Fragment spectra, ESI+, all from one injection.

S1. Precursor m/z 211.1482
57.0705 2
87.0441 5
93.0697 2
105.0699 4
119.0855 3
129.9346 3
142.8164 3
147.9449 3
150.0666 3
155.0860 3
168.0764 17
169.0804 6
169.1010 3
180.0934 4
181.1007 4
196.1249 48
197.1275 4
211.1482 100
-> Best ion formula, uncertain: C16H19+. RT 4.8 min.
Assigned peaks: 211.1482 C16H19+ precursor; 196.1249 C15H16+•; 181.1007 C14H13+ (C2H6 lost); 169.1010 C13H13+ (C3H6 lost); 155.0860 C12H11+ (C4H8 lost); 119.0855 C9H11+ (C7H8 lost); 105.0699 C8H9+; 93.0697 C7H9+; 57.0705 C4H9+

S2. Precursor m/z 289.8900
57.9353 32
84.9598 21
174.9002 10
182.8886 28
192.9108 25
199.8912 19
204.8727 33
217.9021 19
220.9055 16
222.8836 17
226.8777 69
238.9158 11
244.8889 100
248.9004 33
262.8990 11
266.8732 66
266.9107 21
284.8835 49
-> Likely inorganic or metal-containing ion. RT 8.3 min.

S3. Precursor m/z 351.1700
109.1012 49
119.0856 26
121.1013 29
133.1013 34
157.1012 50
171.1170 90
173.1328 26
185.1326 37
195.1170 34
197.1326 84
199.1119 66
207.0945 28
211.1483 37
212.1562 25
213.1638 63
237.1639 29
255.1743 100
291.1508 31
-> Formula candidates: C21H23N2O3+ (score 0.78, explains 96%). Top candidate: [M+H]+ of C21H22N2O3. Assuming C21H23N2O3+: fragment formulas: 291.1508 C19H19N2O+, 255.1743 C18H23O+, 237.1639 C18H21+, 211.1483 C16H19+, 199.1119 C14H15O+, 197.1326 C15H17+, 195.1170 C15H15+, 185.1326 C14H17+, 173.1328 C13H17+, 171.1170 C13H15+, 157.1012 C12H13+, 133.1013 C10H13+, 121.1013 C9H13+, 119.0856 C9H11+, 109.1012 C8H13+. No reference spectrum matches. RT 4.7 min.

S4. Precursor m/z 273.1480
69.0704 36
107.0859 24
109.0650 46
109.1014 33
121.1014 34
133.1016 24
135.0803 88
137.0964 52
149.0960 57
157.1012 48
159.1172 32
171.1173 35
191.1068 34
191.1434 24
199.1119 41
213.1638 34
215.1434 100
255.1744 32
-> Best ion formula, uncertain: C17H21O3+. Possibly formed in the source. RT 3.9 min.
Assigned peaks: 215.1434 C15H19O+ (C2H2O2 lost); 199.1119 C14H15O+ (C3H6O2 lost); 191.1434 C13H19O+ (C4H2O2 lost); 191.1068 C12H15O2+ (C5H6O lost); 171.1173 C13H15+; 159.1172 C12H15+; 157.1012 C12H13+; 149.0960 C10H13O+; 137.0964 C9H13O+; 135.0803 C9H11O+; 133.1016 C10H13+; 121.1014 C9H13+; 109.1014 C8H13+; 109.0650 C7H9O+; 107.0859 C8H11+; 69.0704 C5H9+

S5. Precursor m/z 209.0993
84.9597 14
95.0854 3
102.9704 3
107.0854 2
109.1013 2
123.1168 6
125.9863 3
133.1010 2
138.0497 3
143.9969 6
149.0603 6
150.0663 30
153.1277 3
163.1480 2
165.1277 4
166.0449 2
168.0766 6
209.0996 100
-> Small ions: 133.1010 C10H13+, 123.1168 C9H15+, 109.1013 C8H13+, 107.0854 C8H11+, 95.0854 C7H11+. Formula: undetermined. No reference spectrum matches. RT 3.8 min.

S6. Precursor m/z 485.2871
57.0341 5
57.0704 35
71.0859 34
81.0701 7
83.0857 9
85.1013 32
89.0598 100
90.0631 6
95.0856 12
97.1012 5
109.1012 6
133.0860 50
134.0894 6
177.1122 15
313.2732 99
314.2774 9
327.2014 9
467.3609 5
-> Small ions: 133.0860 C6H13O3+, 109.1012 C8H13+, 95.0856 C7H11+, 89.0598 C4H9O2+, 85.1013 C6H13+, 83.0857 C6H11+, 81.0701 C6H9+, 71.0859 C5H11+, 57.0704 C4H9+, 57.0341 C3H5O+. Commonly read as 133.0860 (polyethylene glycol unit), 89.0598 (polyethylene glycol unit), though other structures fit. Formula candidates: C22H46O9P+ (score 0.44, explains 88%); C29H41O6+ (score 0.09, explains 84%). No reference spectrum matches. RT 4.4 min.

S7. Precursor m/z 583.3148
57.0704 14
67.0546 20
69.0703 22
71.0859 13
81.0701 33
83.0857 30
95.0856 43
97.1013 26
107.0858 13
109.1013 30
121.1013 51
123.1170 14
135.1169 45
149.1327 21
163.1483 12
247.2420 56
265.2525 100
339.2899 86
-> Tentatively the lipid SQMG 18:1 (C27H50O11S, [M+H]+). RT 4.5 min.
Assigned peaks: 339.2899 C21H39O3+; 265.2525 C18H33O+; 247.2420 C18H31+; 163.1483 C12H19+; 149.1327 C11H17+; 135.1169 C10H15+; 123.1170 C9H15+; 121.1013 C9H13+; 109.1013 C8H13+; 107.0858 C8H11+; 97.1013 C7H13+; 95.0856 C7H11+; 83.0857 C6H11+; 81.0701 C6H9+; 71.0859 C5H11+; 69.0703 C5H9+; 67.0546 C5H7+; 57.0704 C4H9+

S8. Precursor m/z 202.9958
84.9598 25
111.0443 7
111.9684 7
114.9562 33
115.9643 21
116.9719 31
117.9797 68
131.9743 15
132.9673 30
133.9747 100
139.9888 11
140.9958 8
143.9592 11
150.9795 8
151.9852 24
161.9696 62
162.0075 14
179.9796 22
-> Likely inorganic or metal-containing ion. RT 8.4 min.

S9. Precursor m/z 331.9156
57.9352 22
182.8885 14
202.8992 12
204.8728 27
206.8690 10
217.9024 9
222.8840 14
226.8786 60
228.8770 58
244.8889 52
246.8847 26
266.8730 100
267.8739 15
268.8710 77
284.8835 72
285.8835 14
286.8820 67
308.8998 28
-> Likely inorganic or metal-containing ion. RT 8.3 min.

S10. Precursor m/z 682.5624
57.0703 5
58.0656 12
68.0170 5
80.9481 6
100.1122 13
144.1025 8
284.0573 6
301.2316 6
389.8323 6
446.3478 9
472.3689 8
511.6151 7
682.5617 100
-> Best ion formula, uncertain: C40H76NO7+. RT 5.2 min.
Assigned peaks: 682.5617 C40H76NO7+ precursor; 446.3478 C24H48NO6+; 144.1025 C7H14NO2+; 100.1122 C6H14N+; 58.0656 C3H8N+; 57.0703 C4H9+

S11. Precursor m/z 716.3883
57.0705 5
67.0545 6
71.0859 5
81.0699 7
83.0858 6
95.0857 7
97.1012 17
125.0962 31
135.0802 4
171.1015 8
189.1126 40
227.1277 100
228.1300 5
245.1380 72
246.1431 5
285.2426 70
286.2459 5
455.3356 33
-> Small ions: 125.0962 C8H13O+, 97.1012 C7H13+, 95.0857 C7H11+, 83.0858 C6H11+, 81.0699 C6H9+, 67.0545 C5H7+, 57.0705 C4H9+. Formula: undetermined. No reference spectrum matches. RT 4.3 min.

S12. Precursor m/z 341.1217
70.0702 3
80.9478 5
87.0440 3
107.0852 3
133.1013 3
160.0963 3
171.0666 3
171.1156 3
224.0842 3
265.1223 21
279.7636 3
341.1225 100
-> Small ions: 133.1013 C10H13+, 107.0852 C8H11+, 87.0440 C4H7O2+. Formula: undetermined. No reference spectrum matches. RT 4.7 min.

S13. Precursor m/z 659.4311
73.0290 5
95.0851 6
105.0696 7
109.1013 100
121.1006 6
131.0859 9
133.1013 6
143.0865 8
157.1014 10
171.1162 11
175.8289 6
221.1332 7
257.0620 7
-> Likely Fucoxanthin, CC(=O)OC1CC(C)(C)C(=C=CC(C)=CC=CC(C)=CC=CC=C(C)C=CC=C(C)C(=O)CC23OC2(C)CC(O)CC3(C)C)C(C)(O)C1 (C42H58O6, [M+H]+). RT 5.3 min.
Structure candidates for C42H58O6 [M+H]+, most likely first: Fucoxanthin, CC(=O)OC1CC(C)(C)C(=C=CC(C)=CC=CC(C)=CC=CC=C(C)C=CC=C(C)C(=O)CC23OC2(C)CC(O)CC3(C)C)C(C)(O)C1, p=0.89; CC(=O)OC1CC(O)C(=C=C(C)C(C)=CC=CC(C)=CC=CC=C(C)C=CC=C(C)C(=O)CC23OC2(C)CC(O)CC3(C)C)C(C)(C)C1, p=0.05; not listed, p=0.06
Assigned peaks: 221.1332 C17H17+; 171.1162 C13H15+; 157.1014 C12H13+; 143.0865 C11H11+; 133.1013 C10H13+; 131.0859 C10H11+; 121.1006 C9H13+; 109.1013 C8H13+; 105.0696 C8H9+; 95.0851 C7H11+; 73.0290 C3H5O2+

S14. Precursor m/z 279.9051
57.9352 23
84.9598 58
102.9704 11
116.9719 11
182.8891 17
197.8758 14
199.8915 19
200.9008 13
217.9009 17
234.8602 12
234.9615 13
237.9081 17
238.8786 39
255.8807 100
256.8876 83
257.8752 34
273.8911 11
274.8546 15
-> Likely inorganic or metal-containing ion. RT 8.4 min.

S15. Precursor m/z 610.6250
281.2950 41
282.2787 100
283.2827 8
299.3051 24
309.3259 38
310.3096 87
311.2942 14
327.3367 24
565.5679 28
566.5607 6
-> Losses from the precursor: C2H7N to 565.5679. Formula candidates: C38H80N3O2+ (score 0.83, explains 80%). Top candidate: [M+H]+ of C38H79N3O2. Assuming C38H80N3O2+: main product ions: 566.5607 C35H72N3O2+, 565.5679 C36H73N2O2+, 327.3367 C20H43N2O+, 311.2942 C20H39O2+, 310.3096 C20H40NO+, 309.3259 C20H41N2+, 299.3051 C18H39N2O+, 282.2787 C18H36NO+, 281.2950 C18H37N2+. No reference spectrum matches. RT 6.0 min.

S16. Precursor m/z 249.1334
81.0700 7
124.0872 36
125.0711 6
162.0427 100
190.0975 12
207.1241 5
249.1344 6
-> Small ions: 125.0711 C6H9N2O+, 81.0700 C6H9+. Formula candidates: C12H17N4O2+ (score 0.21, explains 90%). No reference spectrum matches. RT 7.6 min.

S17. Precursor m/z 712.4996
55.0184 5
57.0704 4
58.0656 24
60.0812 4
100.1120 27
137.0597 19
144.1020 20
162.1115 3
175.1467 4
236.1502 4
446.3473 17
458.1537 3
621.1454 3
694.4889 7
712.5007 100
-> Losses from the precursor: H2O to 694.4889. Formula candidates: C39H70NO10+ (score 0.90, explains 82%). Top candidate: [M+H]+ of C39H69NO10. Assuming C39H70NO10+: fragment formulas: 694.4889 C39H68NO9+, 446.3473 C24H48NO6+, 236.1502 C10H22NO5+, 144.1020 C7H14NO2+, 137.0597 C8H9O2+, 100.1120 C6H14N+, 60.0812 C3H10N+, 58.0656 C3H8N+, 57.0704 C4H9+, 55.0184 C3H3O+. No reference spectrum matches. RT 5.0 min.

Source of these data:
Source given for the study: environmental samples
Acquired on: Q Exactive
Preparation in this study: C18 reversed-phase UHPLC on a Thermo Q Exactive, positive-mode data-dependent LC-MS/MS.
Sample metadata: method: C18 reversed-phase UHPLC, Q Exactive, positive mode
Project: EMP 500 Metabolomics
